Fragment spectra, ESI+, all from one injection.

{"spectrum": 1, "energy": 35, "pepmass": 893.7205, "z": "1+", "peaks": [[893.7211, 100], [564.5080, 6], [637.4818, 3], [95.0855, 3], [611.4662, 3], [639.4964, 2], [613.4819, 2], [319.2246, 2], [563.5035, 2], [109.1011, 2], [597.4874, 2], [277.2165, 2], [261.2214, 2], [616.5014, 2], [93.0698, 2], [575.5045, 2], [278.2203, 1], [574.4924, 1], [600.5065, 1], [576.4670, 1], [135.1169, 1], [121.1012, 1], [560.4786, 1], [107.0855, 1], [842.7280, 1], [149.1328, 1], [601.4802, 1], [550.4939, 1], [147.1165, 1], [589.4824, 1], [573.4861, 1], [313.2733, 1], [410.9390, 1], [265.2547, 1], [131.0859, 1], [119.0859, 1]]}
Ion formula probably C55H98NaO7+. Retention 10.2 min.
Fragment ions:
- 93.0698 = C7H9+
- 95.0855 = C7H11+
- 107.0855 = C8H11+
- 109.1011 = C8H13+
- 119.0859 = C9H11+
- 121.1012 = C9H13+
- 131.0859 = C10H11+
- 135.1169 = C10H15+
- 147.1165 = C11H15+
- 149.1328 = C11H17+
- 261.2214 = C18H29O+
- 277.2165 = C18H29O2+
- 313.2733 = C19H37O3+
- 319.2246 = C18H32NaO3+
- 575.5045 = C37H67O4+
- 637.4818 = C39H66NaO5+
- 893.7211 = precursor

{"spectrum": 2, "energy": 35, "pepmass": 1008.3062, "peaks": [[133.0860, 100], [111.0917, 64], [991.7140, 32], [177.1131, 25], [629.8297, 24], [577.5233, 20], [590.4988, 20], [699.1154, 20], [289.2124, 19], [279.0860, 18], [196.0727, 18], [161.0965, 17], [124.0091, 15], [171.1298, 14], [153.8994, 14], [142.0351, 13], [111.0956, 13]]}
Fragments with one fitting formula: 111.0917 C6H11N2+. The spectrum may be mixed. Retention 10.3 min.

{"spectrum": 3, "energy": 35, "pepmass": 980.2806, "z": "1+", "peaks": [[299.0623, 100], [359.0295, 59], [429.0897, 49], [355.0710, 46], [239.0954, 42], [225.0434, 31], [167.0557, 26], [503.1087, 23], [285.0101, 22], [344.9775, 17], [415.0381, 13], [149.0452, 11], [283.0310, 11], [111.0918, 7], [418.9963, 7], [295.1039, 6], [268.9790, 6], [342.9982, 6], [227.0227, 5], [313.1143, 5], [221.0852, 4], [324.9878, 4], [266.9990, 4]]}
Likely siloxane background ion. (p = 0.95). Retention 10.3 min.

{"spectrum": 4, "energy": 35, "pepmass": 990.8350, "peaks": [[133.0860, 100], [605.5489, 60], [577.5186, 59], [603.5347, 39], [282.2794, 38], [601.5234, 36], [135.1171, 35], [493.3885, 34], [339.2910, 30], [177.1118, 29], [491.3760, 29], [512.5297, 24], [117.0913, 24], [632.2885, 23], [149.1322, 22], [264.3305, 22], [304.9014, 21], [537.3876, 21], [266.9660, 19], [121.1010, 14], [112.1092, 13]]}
Fragments with one fitting formula: 149.1322 C11H17+, 135.1171 C10H15+, 121.1010 C9H13+, 117.0913 C6H13O2+. Retention 10.3 min.

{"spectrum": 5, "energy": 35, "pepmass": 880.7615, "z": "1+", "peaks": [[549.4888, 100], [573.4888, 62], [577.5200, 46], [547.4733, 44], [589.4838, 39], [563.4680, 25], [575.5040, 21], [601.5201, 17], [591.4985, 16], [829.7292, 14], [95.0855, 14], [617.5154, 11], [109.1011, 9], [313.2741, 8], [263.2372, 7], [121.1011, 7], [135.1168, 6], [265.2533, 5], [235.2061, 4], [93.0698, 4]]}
Likely formula C53H98O8 ([M+NH4]+, ion C53H102NO8+). (p = 0.92). Retention 10.3 min.
Fragment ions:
- 93.0698 = C7H9+
- 95.0855 = C7H11+
- 109.1011 = C8H13+
- 121.1011 = C9H13+
- 135.1168 = C10H15+
- 235.2061 = C16H27O+
- 263.2372 = C18H31O+
- 265.2533 = C18H33O+
- 313.2741 = C19H37O3+
- 547.4733 = C35H63O4+
- 549.4888 = C35H65O4+
- 563.4680 = C35H63O5+
- 575.5040 = C37H67O4+
- 577.5200 = C37H69O4+
- 591.4985 = C37H67O5+

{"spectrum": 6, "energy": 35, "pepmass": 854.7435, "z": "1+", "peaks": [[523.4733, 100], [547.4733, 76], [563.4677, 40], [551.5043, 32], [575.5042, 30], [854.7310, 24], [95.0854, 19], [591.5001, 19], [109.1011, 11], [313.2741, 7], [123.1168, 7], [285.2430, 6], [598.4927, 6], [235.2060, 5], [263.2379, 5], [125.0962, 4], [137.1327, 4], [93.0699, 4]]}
Fragments with one fitting formula: 123.1168 C9H15+, 109.1011 C8H13+, 95.0854 C7H11+. Retention 10.3 min.

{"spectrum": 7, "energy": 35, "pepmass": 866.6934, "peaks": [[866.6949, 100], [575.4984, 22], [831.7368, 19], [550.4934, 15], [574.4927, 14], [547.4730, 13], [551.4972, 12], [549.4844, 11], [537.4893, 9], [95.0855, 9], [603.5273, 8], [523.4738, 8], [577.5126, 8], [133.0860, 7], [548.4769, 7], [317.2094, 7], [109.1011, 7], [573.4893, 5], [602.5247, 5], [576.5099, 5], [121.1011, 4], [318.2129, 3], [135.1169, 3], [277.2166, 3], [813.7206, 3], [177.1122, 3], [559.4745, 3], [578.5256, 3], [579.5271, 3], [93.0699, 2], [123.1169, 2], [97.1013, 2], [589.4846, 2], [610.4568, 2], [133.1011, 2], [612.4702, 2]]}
Fragments with one fitting formula: 135.1169 C10H15+, 123.1169 C9H15+, 121.1011 C9H13+, 109.1011 C8H13+, 97.1013 C7H13+, 95.0855 C7H11+, 93.0699 C7H9+. The spectrum may be mixed. Retention 10.3 min.

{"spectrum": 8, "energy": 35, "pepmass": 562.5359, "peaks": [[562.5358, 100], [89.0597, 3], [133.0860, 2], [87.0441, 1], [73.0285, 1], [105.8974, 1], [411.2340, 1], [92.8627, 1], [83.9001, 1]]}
Fragments with one fitting formula: 89.0597 C4H9O2+, 87.0441 C4H7O2+, 73.0285 C3H5O2+. Commonly read as 89.0597 (polyethylene glycol unit), though other structures fit. The spectrum may be mixed. Retention 10.3 min.

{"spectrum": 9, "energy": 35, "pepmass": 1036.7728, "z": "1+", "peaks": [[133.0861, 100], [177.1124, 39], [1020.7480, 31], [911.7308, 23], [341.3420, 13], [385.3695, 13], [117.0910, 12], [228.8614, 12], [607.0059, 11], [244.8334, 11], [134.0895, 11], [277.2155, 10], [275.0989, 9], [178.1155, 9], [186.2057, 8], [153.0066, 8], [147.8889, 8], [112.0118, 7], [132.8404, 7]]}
Ion formula probably C52H110NO18+. (p = 0.89). Retention 10.3 min.
Fragment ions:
- 117.0910 = C6H13O2+
- 277.2155 = C18H29O2+
- 341.3420 = C22H45O2+
- 385.3695 = C24H49O3+

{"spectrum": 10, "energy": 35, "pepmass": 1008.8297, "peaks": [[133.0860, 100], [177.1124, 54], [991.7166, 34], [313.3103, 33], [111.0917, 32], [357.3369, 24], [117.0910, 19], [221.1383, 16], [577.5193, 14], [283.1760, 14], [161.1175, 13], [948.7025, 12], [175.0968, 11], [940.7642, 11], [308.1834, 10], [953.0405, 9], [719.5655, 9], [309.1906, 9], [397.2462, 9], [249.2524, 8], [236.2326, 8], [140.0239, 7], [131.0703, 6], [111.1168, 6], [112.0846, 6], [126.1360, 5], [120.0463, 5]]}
Losses from the precursor: C5H8 to 940.7642. Fragments with one fitting formula: 161.1175 C8H17O3+, 131.0703 C6H11O3+, 117.0910 C6H13O2+, 111.1168 C8H15+, 111.0917 C6H11N2+. Retention 10.3 min.

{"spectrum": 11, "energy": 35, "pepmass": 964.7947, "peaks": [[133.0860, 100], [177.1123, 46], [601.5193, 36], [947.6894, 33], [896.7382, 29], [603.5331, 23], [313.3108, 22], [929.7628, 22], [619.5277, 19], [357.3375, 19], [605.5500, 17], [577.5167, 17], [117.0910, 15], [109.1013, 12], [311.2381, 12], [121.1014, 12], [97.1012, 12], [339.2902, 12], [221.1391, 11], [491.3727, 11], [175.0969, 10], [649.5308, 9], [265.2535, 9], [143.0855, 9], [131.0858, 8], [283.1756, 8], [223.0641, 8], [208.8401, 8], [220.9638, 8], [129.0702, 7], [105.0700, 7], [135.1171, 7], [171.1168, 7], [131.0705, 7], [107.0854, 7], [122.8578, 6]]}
Ion formula probably C59H107NNaO7+. Another ion of the same compound would help confirm this. (p = 0.80) The spectrum may be mixed. Retention 10.3 min.
Fragment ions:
- 97.1012 = C7H13+
- 105.0700 = C8H9+
- 107.0854 = C8H11+
- 109.1013 = C8H13+
- 117.0910 = C6H13O2+
- 121.1014 = C9H13+
- 129.0702 = C10H9+
- 131.0705 = C6H11O3+
- 131.0858 = C10H11+
- 135.1171 = C10H15+
- 143.0855 = C11H11+
- 171.1168 = C13H15+
- 175.0969 = C8H15O4+
- 265.2535 = C18H33O+
- 283.1756 = C12H27O7+
- 311.2381 = C22H31O+
- 313.3108 = C20H41O2+
- 339.2902 = C21H39O3+
- 357.3375 = C22H45O3+

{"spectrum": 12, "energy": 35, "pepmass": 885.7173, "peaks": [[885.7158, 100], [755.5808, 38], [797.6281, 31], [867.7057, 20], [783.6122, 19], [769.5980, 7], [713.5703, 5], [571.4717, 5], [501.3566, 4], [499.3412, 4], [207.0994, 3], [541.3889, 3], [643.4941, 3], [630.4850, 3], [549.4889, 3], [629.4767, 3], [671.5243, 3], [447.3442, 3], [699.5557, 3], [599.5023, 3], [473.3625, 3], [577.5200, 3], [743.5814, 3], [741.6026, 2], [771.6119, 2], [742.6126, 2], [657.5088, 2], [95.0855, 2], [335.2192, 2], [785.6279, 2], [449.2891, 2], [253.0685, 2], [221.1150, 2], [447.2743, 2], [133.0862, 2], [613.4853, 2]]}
Ion formula probably C53H98NaO8+. Retention 10.3 min.
Fragment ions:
- 95.0855 = C7H11+
- 207.0994 = C10H16NaO3+
- 221.1150 = C11H18NaO3+
- 253.0685 = C10H14NaO6+
- 335.2192 = C18H32NaO4+
- 447.2743 = C26H39O6+
- 447.3442 = C26H48NaO4+
- 499.3412 = C29H48NaO5+
- 501.3566 = C29H50NaO5+
- 541.3889 = C32H54NaO5+
- 549.4889 = C35H65O4+
- 577.5200 = C37H69O4+
- 629.4767 = C37H66NaO6+
- 657.5088 = C39H70NaO6+
- 671.5243 = C40H72NaO6+
- 699.5557 = C42H76NaO6+
- 713.5703 = C43H78NaO6+
- 741.6026 = C45H82NaO6+
- 743.5814 = C44H80NaO7+
- 755.5808 = C45H80NaO7+
- 769.5980 = C46H82NaO7+
- 771.6119 = C46H84NaO7+
- 783.6122 = C47H84NaO7+
- 785.6279 = C47H86NaO7+
- 797.6281 = C48H86NaO7+ loss of C5H12O
- 867.7057 = C53H96NaO7+ loss of H2O
- 885.7158 = precursor

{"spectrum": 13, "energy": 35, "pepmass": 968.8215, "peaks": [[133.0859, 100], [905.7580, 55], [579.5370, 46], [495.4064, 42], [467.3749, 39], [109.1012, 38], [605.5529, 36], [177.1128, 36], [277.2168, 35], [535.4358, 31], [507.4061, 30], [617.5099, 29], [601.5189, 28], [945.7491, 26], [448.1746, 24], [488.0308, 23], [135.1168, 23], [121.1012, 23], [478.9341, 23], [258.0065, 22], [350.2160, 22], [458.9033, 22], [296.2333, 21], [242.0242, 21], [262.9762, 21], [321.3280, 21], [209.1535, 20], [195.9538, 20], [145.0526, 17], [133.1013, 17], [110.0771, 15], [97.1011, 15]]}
Fragments with one fitting formula: 135.1168 C10H15+, 121.1012 C9H13+, 109.1012 C8H13+, 97.1011 C7H13+. Retention 10.3 min.

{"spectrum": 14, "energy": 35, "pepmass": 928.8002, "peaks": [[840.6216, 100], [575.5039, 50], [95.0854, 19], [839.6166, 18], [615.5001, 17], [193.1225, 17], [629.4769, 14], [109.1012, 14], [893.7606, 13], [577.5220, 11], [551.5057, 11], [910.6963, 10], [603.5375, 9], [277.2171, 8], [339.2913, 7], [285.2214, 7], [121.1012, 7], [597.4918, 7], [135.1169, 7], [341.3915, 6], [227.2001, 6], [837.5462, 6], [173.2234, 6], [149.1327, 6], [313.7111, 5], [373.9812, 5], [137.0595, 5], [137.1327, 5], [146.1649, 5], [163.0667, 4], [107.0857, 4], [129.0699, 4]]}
Ion formula probably C58H106NO7+. Another ion of the same compound would help confirm this. (p = 0.55). Retention 10.4 min.
Fragment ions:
- 95.0854 = C7H11+
- 107.0857 = C8H11+
- 109.1012 = C8H13+
- 121.1012 = C9H13+
- 129.0699 = C10H9+
- 135.1169 = C10H15+
- 137.0595 = C8H9O2+
- 137.1327 = C10H17+
- 149.1327 = C11H17+
- 193.1225 = C12H17O2+
- 227.2001 = C14H27O2+
- 277.2171 = C18H29O2+
- 285.2214 = C20H29O+
- 575.5039 = C37H67O4+
- 577.5220 = C40H67NO+•
- 603.5375 = C39H71O4+
- 615.5001 = C39H67O5+
- 629.4769 = C39H65O6+
- 893.7606 = C58H101O6+ loss of H2O + NH3

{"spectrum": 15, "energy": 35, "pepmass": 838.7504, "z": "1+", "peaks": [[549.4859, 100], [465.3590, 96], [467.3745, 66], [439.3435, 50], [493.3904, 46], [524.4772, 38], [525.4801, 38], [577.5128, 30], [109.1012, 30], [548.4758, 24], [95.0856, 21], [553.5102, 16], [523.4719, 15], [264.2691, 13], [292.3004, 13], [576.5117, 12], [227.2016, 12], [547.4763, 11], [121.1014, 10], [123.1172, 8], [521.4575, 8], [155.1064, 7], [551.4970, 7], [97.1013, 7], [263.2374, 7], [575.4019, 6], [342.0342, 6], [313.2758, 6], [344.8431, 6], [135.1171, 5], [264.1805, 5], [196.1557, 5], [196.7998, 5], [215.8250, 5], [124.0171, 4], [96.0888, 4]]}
Ion formula probably C51H100NO7+. Retention 10.4 min.
Fragment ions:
- 95.0856 = C7H11+
- 97.1013 = C7H13+
- 109.1012 = C8H13+
- 121.1014 = C9H13+
- 123.1172 = C9H15+
- 135.1171 = C10H15+
- 155.1064 = C9H15O2+
- 227.2016 = C14H27O2+
- 263.2374 = C18H31O+
- 264.1805 = C12H26NO5+
- 264.2691 = C18H34N+
- 292.3004 = C20H38N+
- 439.3435 = C26H47O5+
- 467.3745 = C28H51O5+
- 521.4575 = C33H61O4+
- 523.4719 = C33H63O4+
- 549.4859 = C35H65O4+
- 576.5117 = C37H68O4+•

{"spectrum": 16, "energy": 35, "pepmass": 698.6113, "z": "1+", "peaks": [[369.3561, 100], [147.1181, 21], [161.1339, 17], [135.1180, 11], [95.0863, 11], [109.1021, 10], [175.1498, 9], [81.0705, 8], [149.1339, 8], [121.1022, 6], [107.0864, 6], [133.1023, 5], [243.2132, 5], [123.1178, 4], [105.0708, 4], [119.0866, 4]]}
Fragments with one fitting formula: 95.0863 C7H11+, 81.0705 C6H9+. Retention 10.4 min.

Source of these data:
Instrument: Obitrap ID-X Tribrid
Run type: pooled QC
Method: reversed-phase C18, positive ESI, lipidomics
This injection: material: Bone
Title: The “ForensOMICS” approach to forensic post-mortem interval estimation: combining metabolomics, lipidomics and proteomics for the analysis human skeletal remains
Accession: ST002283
